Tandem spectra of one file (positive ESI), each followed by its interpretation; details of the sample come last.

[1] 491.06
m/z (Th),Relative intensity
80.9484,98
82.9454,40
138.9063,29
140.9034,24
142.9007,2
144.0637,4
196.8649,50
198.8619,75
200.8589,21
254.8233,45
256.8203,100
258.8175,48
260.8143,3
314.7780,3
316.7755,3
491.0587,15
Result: Reads as inorganic or metal-containing ion. Observed at 3.1 min.

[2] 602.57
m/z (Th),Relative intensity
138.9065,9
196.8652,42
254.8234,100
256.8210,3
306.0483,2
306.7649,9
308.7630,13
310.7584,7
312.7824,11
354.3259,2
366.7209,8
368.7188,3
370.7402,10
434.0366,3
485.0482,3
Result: Reads as inorganic or metal-containing ion. Observed at 3.1 min.

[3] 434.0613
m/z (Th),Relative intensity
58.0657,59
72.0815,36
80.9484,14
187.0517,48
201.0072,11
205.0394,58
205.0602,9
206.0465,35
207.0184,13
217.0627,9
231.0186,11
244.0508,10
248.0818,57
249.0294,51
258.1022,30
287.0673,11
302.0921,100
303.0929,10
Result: By mass alone: 72.0815 C4H10N+, 58.0657 C3H8N+. No confident formula. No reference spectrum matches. Observed at 5.9 min.

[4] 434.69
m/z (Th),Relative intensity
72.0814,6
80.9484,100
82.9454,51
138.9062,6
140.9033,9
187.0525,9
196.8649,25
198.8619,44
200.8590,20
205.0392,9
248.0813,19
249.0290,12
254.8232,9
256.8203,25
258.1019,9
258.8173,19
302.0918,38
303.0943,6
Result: Reads as inorganic or metal-containing ion. Observed at 3.1 min.

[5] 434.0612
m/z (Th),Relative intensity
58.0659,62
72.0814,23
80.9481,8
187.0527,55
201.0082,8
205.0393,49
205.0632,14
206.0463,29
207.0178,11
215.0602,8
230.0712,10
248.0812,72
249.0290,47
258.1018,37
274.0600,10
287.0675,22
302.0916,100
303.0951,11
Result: By mass alone: 72.0814 C4H10N+, 58.0659 C3H8N+. No confident formula. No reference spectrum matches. Observed at 5.2 min.

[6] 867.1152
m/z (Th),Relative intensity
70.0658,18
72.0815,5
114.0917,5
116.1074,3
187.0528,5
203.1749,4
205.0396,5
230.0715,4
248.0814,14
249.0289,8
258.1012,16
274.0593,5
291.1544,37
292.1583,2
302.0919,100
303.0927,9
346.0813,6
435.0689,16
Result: By mass alone: 114.0917 C6H12NO+, 70.0658 C4H8N+. No confident formula. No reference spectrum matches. Observed at 4.0 min.

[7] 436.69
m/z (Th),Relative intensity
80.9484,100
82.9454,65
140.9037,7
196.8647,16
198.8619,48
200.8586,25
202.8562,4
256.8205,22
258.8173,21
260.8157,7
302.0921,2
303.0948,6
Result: Reads as inorganic or metal-containing ion. Observed at 3.1 min.

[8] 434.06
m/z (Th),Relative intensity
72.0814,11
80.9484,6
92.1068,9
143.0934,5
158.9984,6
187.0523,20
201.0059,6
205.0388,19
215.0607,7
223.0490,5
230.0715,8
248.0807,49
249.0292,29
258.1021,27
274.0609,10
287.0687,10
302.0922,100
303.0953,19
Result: By mass alone: 143.0934 C5H11N4O+, 72.0814 C4H10N+. No confident formula. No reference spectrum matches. Observed at 6.8 min.

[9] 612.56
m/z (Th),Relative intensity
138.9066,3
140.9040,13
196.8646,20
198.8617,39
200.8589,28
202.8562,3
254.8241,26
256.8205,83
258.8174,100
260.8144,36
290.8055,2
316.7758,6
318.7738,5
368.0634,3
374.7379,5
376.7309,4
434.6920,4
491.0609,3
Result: Reads as inorganic or metal-containing ion. Observed at 3.1 min.

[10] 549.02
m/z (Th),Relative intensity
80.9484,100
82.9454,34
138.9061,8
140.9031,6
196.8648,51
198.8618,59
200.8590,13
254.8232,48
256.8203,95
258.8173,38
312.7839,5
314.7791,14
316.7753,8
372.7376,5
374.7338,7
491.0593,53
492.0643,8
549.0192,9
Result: Reads as inorganic or metal-containing ion. Observed at 3.1 min.

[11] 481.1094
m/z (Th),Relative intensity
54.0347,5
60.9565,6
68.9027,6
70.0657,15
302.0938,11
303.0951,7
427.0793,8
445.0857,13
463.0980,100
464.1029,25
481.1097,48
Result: By mass alone: 70.0657 C4H8N+. No confident formula. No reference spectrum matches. Observed at 3.9 min.

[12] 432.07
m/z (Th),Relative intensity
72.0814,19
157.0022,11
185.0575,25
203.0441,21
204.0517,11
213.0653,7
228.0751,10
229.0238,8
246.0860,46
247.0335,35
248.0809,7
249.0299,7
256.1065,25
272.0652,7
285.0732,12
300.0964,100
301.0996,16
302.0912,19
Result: Likely calcium adduct ion: CaC17H21O9Na+. Observed at 3.9 min.

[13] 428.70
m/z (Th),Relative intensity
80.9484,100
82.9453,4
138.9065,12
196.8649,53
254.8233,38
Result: Reads as inorganic or metal-containing ion. Observed at 3.1 min.

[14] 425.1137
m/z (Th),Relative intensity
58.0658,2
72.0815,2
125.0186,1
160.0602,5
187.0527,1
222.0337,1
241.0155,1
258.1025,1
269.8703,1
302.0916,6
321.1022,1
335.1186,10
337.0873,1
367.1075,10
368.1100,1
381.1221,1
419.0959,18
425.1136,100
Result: By mass alone: 72.0815 C4H10N+, 58.0658 C3H8N+. No confident formula. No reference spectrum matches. Observed at 3.9 min.

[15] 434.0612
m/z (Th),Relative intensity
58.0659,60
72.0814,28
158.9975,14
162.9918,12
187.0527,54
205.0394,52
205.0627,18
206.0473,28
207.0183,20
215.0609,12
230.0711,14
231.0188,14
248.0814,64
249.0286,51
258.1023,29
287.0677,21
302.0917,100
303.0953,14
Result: By mass alone: 72.0814 C4H10N+, 58.0659 C3H8N+. No confident formula. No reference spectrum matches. Observed at 3.7 min.

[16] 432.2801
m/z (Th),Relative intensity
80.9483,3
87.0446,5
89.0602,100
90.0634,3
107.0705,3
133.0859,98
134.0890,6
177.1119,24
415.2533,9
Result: By mass alone: 89.0602 C4H9O2+, 87.0446 C4H7O2+. No confident formula. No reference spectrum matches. Observed at 7.2 min.

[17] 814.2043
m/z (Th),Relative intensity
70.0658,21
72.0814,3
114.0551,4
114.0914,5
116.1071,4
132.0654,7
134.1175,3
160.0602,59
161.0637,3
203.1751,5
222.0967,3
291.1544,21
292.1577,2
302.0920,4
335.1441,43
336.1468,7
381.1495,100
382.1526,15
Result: By mass alone: 132.0654 C5H10NO3+, 70.0658 C4H8N+. No confident formula. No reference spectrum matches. Observed at 4.0 min.

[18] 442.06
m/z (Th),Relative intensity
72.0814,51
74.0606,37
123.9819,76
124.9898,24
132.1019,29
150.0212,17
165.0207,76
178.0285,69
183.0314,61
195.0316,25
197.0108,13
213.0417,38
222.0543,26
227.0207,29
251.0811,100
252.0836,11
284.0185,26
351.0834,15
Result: By mass alone: 74.0606 C3H8NO+, 72.0814 C4H10N+. No confident formula. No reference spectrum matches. Observed at 4.0 min.

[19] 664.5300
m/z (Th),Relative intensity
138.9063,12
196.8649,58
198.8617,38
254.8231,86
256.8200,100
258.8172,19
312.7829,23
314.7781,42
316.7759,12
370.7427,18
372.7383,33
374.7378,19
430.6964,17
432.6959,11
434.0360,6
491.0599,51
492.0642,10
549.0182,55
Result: Reads as inorganic or metal-containing ion. Observed at 3.0 min.

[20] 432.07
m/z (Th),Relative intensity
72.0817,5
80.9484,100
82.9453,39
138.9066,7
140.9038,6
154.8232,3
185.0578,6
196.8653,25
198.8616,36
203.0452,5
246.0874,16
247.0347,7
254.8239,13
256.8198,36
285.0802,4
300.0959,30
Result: Reads as inorganic or metal-containing ion. Observed at 3.2 min.

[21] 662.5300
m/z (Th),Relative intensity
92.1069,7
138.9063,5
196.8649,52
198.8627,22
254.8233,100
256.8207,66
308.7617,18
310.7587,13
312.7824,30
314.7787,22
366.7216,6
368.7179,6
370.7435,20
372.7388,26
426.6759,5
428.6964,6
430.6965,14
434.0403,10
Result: Reads as inorganic or metal-containing ion. Observed at 3.1 min.

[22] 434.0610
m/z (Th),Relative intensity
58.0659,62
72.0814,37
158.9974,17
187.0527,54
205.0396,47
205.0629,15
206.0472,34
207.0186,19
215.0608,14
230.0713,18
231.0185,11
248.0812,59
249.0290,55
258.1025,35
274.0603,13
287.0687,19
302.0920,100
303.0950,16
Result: By mass alone: 72.0814 C4H10N+, 58.0659 C3H8N+. No confident formula. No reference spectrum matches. Observed at 4.0 min.

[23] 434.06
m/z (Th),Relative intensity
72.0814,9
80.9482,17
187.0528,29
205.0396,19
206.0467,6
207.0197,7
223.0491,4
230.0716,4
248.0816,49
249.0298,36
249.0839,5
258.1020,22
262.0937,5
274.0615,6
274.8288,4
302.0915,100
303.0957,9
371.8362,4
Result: By mass alone: 72.0814 C4H10N+. No confident formula. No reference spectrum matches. Observed at 6.5 min.

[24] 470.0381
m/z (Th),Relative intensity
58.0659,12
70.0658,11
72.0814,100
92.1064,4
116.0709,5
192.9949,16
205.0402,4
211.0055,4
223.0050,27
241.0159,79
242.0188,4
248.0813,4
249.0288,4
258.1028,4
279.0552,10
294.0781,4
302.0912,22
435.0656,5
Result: By mass alone: 72.0814 C4H10N+, 70.0658 C4H8N+, 58.0659 C3H8N+. No confident formula. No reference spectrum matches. Observed at 4.0 min.

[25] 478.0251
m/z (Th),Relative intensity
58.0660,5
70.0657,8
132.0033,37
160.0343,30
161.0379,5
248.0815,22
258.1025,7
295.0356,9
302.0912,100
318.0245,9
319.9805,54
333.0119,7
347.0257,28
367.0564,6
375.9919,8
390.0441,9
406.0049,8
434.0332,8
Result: By mass alone: 70.0657 C4H8N+. No confident formula. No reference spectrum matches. Observed at 3.9 min.

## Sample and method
Species: Theonella swinhoei
Acquired on: Q Exactive
Preparation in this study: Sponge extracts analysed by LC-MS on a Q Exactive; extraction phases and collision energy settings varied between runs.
Title: Theonella swinhoei (white chemotype)
Repository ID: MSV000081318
